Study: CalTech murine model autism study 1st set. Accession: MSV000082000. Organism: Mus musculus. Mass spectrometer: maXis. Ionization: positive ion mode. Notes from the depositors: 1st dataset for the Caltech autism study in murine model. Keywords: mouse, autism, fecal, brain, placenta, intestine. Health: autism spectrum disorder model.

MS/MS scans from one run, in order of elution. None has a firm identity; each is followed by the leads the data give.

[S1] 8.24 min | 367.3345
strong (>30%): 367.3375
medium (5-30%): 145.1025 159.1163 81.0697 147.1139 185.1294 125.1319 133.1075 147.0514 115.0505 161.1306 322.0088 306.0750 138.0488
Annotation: Small ions: 159.1163 C12H15+, 125.1319 C9H17+, 81.0697 C6H9+.

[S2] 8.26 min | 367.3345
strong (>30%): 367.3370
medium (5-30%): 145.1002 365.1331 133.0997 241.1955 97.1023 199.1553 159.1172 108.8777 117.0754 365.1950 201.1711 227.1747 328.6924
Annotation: Small ions: 145.1002 C11H13+, 133.0997 C10H13+.

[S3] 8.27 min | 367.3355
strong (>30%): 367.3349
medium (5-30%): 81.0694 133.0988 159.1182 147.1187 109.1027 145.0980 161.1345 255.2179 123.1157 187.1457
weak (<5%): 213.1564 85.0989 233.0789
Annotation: Fragment formulas: 187.1457 C14H19+, 123.1157 C9H15+, 81.0694 C6H9+. Ion formula probably C27H43+.

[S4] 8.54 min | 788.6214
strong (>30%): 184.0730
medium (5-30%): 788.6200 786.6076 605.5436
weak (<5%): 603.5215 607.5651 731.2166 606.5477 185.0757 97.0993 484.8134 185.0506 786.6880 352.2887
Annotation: Probably PC 36:1, C44H86NO8P, as [M+H]+. (p = 0.85)

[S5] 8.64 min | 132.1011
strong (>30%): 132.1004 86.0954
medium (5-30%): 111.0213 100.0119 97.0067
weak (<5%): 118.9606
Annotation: Likely formula C6H13NO2 ([M+H]+, ion C6H14NO2+). (p = 0.86).
Candidates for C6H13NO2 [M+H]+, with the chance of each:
  Leucine, CC(C)CC(N)C(=O)O, p=0.36
  Isoleucine, CCC(C)C(N)C(=O)O, p=0.03
  something else, p=0.61

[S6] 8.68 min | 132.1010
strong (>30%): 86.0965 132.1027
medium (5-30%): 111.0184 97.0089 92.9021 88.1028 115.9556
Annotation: Likely formula C6H13NO2 ([M+H]+, ion C6H14NO2+). Likely class: Carboxylic acids and derivatives. A better scan would help confirm this. (p = 0.80).
Candidates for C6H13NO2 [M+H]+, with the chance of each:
  Leucine, CC(C)CC(N)C(=O)O, p=0.32
  Isoleucine, CCC(C)C(N)C(=O)O, p=0.03
  something else, p=0.65

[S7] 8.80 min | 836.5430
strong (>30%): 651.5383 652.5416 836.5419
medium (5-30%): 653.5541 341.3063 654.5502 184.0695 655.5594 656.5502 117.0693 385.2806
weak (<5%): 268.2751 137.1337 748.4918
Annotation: Likely formula C46H78NO10P ([M+H]+, ion C46H79NO10P+). (p = 0.83)

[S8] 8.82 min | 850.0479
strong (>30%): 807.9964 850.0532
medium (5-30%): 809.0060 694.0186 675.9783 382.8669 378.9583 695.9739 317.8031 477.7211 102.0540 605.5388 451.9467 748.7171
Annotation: Precursor loses C3H6 to 807.9964. Small ions: 102.0540 C4H8NO2+.

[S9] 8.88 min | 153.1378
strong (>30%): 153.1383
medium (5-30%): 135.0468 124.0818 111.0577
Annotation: Ion formula probably C9H17N2+. A better scan would help confirm this.

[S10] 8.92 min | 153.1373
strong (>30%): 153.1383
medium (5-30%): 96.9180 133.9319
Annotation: Ion formula probably C9H17N2+. A better scan would help confirm this.

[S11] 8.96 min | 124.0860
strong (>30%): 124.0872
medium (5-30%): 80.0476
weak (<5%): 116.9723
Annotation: Ion formula probably C6H10N3+. A better scan would help confirm this.

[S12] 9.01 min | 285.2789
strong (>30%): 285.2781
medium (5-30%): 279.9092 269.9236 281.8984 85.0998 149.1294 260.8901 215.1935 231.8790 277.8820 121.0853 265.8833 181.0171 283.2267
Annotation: Composition C18H37O2+; not identified further. A better scan would help confirm this.

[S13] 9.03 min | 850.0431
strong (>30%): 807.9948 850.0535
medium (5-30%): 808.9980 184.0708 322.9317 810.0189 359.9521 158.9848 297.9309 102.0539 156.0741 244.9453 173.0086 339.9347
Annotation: Precursor loses C3H6 to 807.9948. Small ions: 102.0539 C4H8NO2+.

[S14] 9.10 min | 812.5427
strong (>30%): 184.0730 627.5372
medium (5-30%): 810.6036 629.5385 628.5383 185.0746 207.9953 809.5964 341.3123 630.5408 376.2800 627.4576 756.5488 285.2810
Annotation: Fragment formulas: 756.5488 C42H79NO8P+, 376.2800 C23H38NO3+. Probably PS 38:4, C44H78NO10P, as [M+H]+. (p = 0.75)

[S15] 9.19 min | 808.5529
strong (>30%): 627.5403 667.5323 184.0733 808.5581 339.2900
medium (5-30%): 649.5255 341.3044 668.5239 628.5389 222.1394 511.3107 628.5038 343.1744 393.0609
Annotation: Precursor loses C2H8NO4P to 667.5323.

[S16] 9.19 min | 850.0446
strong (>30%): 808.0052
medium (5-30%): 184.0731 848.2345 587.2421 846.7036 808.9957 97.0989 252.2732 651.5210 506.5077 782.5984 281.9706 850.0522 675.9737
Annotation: Not annotated.

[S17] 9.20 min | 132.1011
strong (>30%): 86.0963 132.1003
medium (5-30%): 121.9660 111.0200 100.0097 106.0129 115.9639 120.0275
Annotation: Likely formula C6H13NO2 ([M+H]+, ion C6H14NO2+). Likely class: Carboxylic acids and derivatives. A better scan would help confirm this. (p = 0.92).
Candidates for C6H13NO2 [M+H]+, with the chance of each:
  Leucine, CC(C)CC(N)C(=O)O, p=0.16
  Isoleucine, CCC(C)C(N)C(=O)O, p=0.03
  something else, p=0.81

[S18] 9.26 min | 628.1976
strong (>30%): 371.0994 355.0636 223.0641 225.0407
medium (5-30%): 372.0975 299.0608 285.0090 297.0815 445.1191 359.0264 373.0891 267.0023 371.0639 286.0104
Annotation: Reads as siloxane background ion. A better scan would help confirm this. (p = 0.92)

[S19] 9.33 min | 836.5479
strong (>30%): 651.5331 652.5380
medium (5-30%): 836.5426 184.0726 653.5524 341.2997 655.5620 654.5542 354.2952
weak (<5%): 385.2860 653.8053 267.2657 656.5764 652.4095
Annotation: Ion formula probably C46H79NO10P+.

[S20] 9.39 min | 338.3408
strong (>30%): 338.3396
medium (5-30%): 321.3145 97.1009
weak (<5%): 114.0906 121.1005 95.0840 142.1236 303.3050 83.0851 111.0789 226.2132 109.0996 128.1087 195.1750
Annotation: Assigned ions: 321.3145 C22H41O+, 121.1005 C9H13+, 114.0906 C6H12NO+, 97.1009 C7H13+, 95.0840 C7H11+, 83.0851 C6H11+. A weak lead: FA 22:1 amide, C22H43NO, [M+H]+. (p = 0.51)

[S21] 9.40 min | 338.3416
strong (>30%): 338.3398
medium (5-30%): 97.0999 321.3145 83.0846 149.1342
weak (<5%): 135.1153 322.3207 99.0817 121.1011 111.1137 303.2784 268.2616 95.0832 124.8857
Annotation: Probably FA 22:1 amide, C22H43NO, as [M+H]+. (p = 0.75)

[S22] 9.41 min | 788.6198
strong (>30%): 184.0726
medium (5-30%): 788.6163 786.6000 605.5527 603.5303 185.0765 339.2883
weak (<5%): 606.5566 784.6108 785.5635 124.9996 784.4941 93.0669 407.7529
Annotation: Likely formula C44H86NO8P ([M+H]+, ion C44H87NO8P+). Likely class: Glycerophospholipids. (p = 0.90)

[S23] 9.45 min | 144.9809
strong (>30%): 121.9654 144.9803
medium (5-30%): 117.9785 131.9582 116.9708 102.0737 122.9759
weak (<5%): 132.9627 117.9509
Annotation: Ion formula probably C2H7ClO3P+. A better scan would help confirm this. Much of the strong signal is not assigned to this ion.

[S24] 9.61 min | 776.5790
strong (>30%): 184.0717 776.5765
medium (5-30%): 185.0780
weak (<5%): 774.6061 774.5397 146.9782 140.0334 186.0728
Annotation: Probably PC 34:1;O, C42H82NO9P, as [M+H]+. (p = 0.84)

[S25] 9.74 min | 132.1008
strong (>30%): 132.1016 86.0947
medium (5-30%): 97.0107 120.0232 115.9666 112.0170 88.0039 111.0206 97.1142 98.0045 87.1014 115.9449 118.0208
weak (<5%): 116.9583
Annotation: Ion formula probably C6H14NO2+. A better scan would help confirm this.

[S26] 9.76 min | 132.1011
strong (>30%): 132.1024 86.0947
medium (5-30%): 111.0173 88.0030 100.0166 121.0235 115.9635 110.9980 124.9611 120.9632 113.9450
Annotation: Precursor loses CH2O2 to 86.0947. Small ions: 86.0947 C5H12N+. Often a marker: 86.0947 (leucine or isoleucine immonium); isomers are possible.

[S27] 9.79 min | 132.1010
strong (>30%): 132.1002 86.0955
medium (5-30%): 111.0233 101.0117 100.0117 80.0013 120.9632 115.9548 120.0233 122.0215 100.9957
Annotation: Likely formula C6H13NO2 ([M+H]+, ion C6H14NO2+).

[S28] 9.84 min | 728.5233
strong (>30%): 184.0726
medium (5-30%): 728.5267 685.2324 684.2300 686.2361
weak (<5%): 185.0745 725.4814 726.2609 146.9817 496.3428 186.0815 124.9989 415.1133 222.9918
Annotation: Likely formula C40H74NO8P ([M+H]+, ion C40H75NO8P+). Likely class: Glycerophospholipids. (p = 0.82)

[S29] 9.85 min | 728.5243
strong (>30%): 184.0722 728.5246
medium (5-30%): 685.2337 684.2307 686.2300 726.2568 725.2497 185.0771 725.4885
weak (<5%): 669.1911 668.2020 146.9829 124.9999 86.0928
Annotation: Likely formula C40H74NO8P ([M+H]+, ion C40H75NO8P+). (p = 0.81)
